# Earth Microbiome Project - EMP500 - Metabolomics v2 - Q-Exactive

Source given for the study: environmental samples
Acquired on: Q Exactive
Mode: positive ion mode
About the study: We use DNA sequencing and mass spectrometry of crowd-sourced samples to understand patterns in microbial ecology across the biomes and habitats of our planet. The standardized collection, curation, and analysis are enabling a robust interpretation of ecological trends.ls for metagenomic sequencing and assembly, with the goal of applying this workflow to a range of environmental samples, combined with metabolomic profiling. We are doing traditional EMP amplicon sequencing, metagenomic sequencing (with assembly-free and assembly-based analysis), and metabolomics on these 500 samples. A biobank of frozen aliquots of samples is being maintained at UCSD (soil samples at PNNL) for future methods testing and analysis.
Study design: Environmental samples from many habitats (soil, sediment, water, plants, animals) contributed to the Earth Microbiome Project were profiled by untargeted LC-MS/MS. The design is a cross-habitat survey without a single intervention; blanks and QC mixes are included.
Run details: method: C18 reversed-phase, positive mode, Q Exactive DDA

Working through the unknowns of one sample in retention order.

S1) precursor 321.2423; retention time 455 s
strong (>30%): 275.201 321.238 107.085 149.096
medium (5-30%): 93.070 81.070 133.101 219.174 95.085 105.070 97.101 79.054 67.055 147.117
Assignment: Tentatively the lipid FA 18:4;O ethyl ester (C20H32O3, [M+H]+). Estimated probability 0.60.
Annotated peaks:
- 67.055 C5H7+
- 79.054 C6H7+
- 81.070 C6H9+
- 93.070 C7H9+
- 95.085 C7H11+
- 97.101 C7H13+
- 105.070 C8H9+
- 107.085 C8H11+
- 133.101 C10H13+
- 147.117 C11H15+
- 149.096 C10H13O+
- 219.174 C15H23O+
- 275.201 C18H27O2+ (C2H6O lost)

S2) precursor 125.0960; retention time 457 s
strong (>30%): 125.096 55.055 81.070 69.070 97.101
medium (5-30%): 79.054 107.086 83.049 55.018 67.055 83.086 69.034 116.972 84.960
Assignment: C8H13O+; most likely C8H12O as [M+H]+. No structure assigned. Estimated probability 0.79.
Annotated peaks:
- 55.018 C3H3O+ (C5H10 lost)
- 55.055 C4H7+ (C4H6O lost)
- 67.055 C5H7+ (C3H6O lost)
- 69.034 C4H5O+ (C4H8 lost)
- 69.070 C5H9+ (C3H4O lost)
- 79.054 C6H7+ (C2H6O lost)
- 81.070 C6H9+ (C2H4O lost)
- 83.049 C5H7O+ (C3H6 lost)
- 83.086 C6H11+ (C2H2O lost)
- 97.101 C7H13+ (CO lost)
- 107.086 C8H11+ (H2O lost)
- 125.096 precursor

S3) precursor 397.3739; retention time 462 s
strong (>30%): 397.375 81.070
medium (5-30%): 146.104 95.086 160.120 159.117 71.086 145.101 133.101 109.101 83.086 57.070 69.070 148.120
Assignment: Low-mass fragments fit 145.101 C11H13+, 133.101 C10H13+, 109.101 C8H13+, 95.086 C7H11+, 83.086 C6H11+, 81.070 C6H9+, 71.086 C5H11+, 69.070 C5H9+, 57.070 C4H9+. Formula: undetermined. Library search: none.

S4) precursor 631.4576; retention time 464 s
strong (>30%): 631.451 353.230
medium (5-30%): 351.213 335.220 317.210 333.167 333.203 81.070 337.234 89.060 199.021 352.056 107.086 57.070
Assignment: Low-mass fragments fit 107.086 C8H11+, 89.060 C4H9O2+, 81.070 C6H9+. Often a marker: 89.060 (polyethylene glycol unit); isomers are possible. Formula: undetermined. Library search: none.

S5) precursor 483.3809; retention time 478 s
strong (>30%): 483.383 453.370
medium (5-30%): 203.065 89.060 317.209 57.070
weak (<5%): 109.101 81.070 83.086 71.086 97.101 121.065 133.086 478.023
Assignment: Ion formula probably C30H52NaO3+. This scan alone may not settle the call. Estimated probability 0.70.
Annotated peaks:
- 57.070 C4H9+
- 71.086 C5H11+
- 81.070 C6H9+
- 83.086 C6H11+
- 97.101 C7H13+
- 109.101 C8H13+
- 121.065 C8H9O+
- 317.209 C18H30NaO3+
- 453.370 C29H50NaO2+ (CH2O lost)
- 483.383 precursor

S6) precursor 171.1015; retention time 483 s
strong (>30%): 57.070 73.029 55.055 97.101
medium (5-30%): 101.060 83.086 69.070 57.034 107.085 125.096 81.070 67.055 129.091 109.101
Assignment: Ion formula C9H15O3+; adduct and structure open. This scan alone may not settle the call. Estimated probability 0.98.
Annotated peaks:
- 55.055 C4H7+
- 57.034 C3H5O+
- 57.070 C4H9+
- 67.055 C5H7+
- 69.070 C5H9+
- 73.029 C3H5O2+ (C6H10O lost)
- 81.070 C6H9+ (C3H6O3 lost)
- 83.086 C6H11+ (C3H4O3 lost)
- 97.101 C7H13+ (C2H2O3 lost)
- 101.060 C5H9O2+ (C4H6O lost)
- 107.085 C8H11+ (CH2O2 + H2O lost)
- 109.101 C8H13+ (CH2O3 lost)
- 125.096 C8H13O+ (CH2O2 lost)
- 129.091 C7H13O2+ (C2H2O lost)

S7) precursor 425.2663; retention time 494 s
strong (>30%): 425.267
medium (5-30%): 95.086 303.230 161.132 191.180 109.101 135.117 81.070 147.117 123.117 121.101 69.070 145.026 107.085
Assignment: C25H38NaO4+; most likely C25H38O4 as [M+Na]+. No structure assigned. Estimated probability 0.76.
Annotated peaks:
- 69.070 C5H9+
- 81.070 C6H9+
- 95.086 C7H11+
- 107.085 C8H11+
- 109.101 C8H13+
- 121.101 C9H13+
- 123.117 C9H15+
- 135.117 C10H15+
- 145.026 C7H6NaO2+
- 147.117 C11H15+
- 161.132 C12H17+
- 191.180 C14H23+
- 303.230 C18H32NaO2+
- 425.267 precursor

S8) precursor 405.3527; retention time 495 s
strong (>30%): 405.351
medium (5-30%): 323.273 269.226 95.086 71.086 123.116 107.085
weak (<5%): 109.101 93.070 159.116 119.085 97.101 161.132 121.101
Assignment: Ion formula probably C30H45+. This scan alone may not settle the call. Estimated probability 0.89.
Annotated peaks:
- 71.086 C5H11+
- 93.070 C7H9+
- 95.086 C7H11+
- 97.101 C7H13+
- 107.085 C8H11+
- 109.101 C8H13+
- 119.085 C9H11+
- 121.101 C9H13+
- 123.116 C9H15+
- 159.116 C12H15+
- 161.132 C12H17+
- 269.226 C20H29+
- 323.273 C24H35+ (C6H10 lost)
- 405.351 precursor
